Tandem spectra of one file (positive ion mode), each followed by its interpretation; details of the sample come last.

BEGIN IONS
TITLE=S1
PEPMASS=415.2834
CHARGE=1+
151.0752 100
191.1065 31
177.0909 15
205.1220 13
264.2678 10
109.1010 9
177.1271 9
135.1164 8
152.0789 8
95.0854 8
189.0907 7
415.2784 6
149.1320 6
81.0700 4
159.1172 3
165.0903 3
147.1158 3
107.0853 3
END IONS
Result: C26H39O4+; most likely C26H38O4 as [M+H]+. No structure assigned. Class: Prenol lipids. Confidence 0.90. RT 7.8 min.
Possible structures for C26H38O4 [M+H]+ (probability): COC(=O)CCC(C)=CCCC(C)=CCCC1(C)CCc2cc(O)c(C)c(C)c2O1 (in silico), p=0.15; 11'-Carboxy-alpha-tocotrienol, CC(=CCCC1(C)CCc2c(C)c(O)c(C)c(C)c2O1)CCC=C(C)CCC(=O)O, p=0.05; COC(=O)CCC(C)=CCCC(C)=CCCC1(C)CCc2cc(OC)cc(C)c2O1 (in silico), p=0.03; none of these, p=0.77
Assigned peaks: 95.0854 = C7H11+; 109.1010 = C8H13+; 135.1164 = C10H15+; 149.1320 = C11H17+; 151.0752 = C9H11O2+; 177.0909 = C11H13O2+; 177.1271 = C12H17O+; 189.0907 = C12H13O2+; 191.1065 = C12H15O2+; 205.1220 = C13H17O2+

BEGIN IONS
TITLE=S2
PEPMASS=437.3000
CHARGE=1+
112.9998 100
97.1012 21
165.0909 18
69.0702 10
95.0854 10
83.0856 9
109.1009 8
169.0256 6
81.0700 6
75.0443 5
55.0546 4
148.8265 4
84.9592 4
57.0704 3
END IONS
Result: C22H46O6P+; most likely C22H45O6P as [M+H]+. No structure assigned. Confidence 0.80. RT 7.8 min.
Possible structures for C22H45O6P [M+H]+ (probability): CCCCCCCCC=CCCCCCCCCOCC(O)COP(=O)(O)OC (in silico), p=0.18; none of these, p=0.82
Assigned peaks: 55.0546 = C4H7+; 69.0702 = C5H9+; 75.0443 = C3H7O2+; 81.0700 = C6H9+; 83.0856 = C6H11+; 95.0854 = C7H11+; 97.1012 = C7H13+; 109.1009 = C8H13+; 112.9998 = CH6O4P+; 165.0909 = C10H13O2+; 169.0256 = C4H10O5P+

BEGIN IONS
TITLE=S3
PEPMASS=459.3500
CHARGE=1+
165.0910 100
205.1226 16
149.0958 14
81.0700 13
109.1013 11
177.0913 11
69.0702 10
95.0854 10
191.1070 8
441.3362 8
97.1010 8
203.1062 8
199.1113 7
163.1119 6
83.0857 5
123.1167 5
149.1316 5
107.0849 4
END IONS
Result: By mass alone: 163.1119 C11H15O+, 149.0958 C10H13O+, 123.1167 C9H15+, 109.1013 C8H13+, 97.1010 C7H13+, 95.0854 C7H11+, 83.0857 C6H11+, 81.0700 C6H9+, 69.0702 C5H9+. Candidate ion formulas, none certain: C26H51O4S+ 0.43. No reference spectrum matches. RT 7.9 min.

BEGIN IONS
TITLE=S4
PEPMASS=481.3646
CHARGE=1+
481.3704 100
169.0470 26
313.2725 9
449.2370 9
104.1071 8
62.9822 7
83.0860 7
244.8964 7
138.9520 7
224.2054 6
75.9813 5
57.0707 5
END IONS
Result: By mass alone: 104.1071 C5H14NO+, 83.0860 C6H11+. Often a marker: 104.1071 (choline); isomers are possible. No confident formula. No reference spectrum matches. RT 7.9 min.

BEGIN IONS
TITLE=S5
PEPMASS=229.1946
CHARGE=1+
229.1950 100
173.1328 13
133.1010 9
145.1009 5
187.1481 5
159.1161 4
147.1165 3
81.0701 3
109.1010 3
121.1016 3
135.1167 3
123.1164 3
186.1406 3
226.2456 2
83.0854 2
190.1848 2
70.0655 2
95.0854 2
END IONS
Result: Losses from the precursor: C3H6 to 187.1481, C4H8 to 173.1328. By mass alone: 173.1328 C13H17+, 159.1161 C12H15+, 147.1165 C11H15+, 145.1009 C11H13+, 135.1167 C10H15+, 133.1010 C10H13+, 123.1164 C9H15+, 121.1016 C9H13+, 109.1010 C8H13+, 95.0854 C7H11+, 83.0854 C6H11+, 81.0701 C6H9+. No confident formula. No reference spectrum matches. RT 8.0 min.

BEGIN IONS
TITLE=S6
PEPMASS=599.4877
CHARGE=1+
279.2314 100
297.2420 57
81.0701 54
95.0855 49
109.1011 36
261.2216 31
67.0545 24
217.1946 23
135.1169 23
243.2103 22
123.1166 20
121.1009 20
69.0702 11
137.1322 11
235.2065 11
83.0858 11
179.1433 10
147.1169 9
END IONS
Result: Best ion formula, uncertain: C35H67O7+. RT 8.0 min.
Assigned peaks: 67.0545 = C5H7+; 69.0702 = C5H9+; 81.0701 = C6H9+; 83.0858 = C6H11+; 95.0855 = C7H11+; 109.1011 = C8H13+; 121.1009 = C9H13+; 123.1166 = C9H15+; 135.1169 = C10H15+; 137.1322 = C10H17+; 147.1169 = C11H15+; 179.1433 = C12H19O+; 217.1946 = C16H25+; 243.2103 = C18H27+; 261.2216 = C18H29O+; 279.2314 = C18H31O2+; 297.2420 = C18H33O3+

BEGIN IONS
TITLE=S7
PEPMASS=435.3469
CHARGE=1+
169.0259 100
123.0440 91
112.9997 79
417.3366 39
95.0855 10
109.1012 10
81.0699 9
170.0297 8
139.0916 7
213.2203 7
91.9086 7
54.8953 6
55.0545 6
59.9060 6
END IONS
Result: The ion is C27H47O4+. Much of the strong signal is not assigned to this ion. RT 8.0 min.

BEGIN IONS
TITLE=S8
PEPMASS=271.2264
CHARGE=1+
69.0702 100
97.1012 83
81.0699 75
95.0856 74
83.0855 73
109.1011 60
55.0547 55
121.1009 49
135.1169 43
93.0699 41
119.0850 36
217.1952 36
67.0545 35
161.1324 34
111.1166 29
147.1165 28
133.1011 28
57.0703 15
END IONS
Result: The ion is C16H31O3+. Class: Fatty Acyls. Confidence 1.00. RT 8.1 min.
Assigned peaks: 55.0547 = C4H7+; 57.0703 = C4H9+; 67.0545 = C5H7+; 69.0702 = C5H9+; 81.0699 = C6H9+; 83.0855 = C6H11+; 93.0699 = C7H9+; 95.0856 = C7H11+; 97.1012 = C7H13+; 109.1011 = C8H13+; 111.1166 = C8H15+; 119.0850 = C9H11+; 121.1009 = C9H13+; 133.1011 = C10H13+; 135.1169 = C10H15+; 147.1165 = C11H15+; 217.1952 = C16H25+

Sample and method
Organism or sample type: Homo sapiens
Mass spectrometer: Q Exactive
Preparation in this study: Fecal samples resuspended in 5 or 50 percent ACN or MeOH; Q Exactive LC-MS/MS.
Extract: 50% acetonitrile
Material: feces
Project: Fecal characterization test dataset
